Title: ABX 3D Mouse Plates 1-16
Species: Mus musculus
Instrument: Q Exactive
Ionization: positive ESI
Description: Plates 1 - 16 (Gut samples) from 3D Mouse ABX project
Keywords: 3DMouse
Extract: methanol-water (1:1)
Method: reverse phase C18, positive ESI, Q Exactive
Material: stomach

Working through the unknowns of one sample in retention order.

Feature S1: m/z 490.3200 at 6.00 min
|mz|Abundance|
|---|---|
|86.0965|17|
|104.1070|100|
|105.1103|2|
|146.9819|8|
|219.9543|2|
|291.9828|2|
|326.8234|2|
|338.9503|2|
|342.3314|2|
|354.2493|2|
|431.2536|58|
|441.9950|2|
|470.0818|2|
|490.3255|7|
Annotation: Fragments with one fitting formula: 104.1070 C5H14NO+, 86.0965 C5H12N+. Often a marker: 104.1070 (choline), 86.0965 (leucine or isoleucine immonium); isomers are possible. Formula: undetermined. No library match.

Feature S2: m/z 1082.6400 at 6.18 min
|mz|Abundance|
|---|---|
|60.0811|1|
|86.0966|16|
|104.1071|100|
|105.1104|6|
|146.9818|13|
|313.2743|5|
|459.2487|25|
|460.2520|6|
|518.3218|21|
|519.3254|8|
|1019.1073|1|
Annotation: Fragments with one fitting formula: 104.1071 C5H14NO+, 86.0966 C5H12N+. Often a marker: 104.1071 (choline), 86.0966 (leucine or isoleucine immonium); isomers are possible. Formula: undetermined. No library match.

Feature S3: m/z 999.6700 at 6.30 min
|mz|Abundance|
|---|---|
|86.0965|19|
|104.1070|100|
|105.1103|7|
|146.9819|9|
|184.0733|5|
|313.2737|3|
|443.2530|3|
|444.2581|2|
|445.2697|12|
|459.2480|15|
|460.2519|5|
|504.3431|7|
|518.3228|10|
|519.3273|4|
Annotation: Fragments with one fitting formula: 104.1070 C5H14NO+, 86.0965 C5H12N+. Often a marker: 104.1070 (choline); isomers are possible. Formula: undetermined. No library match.
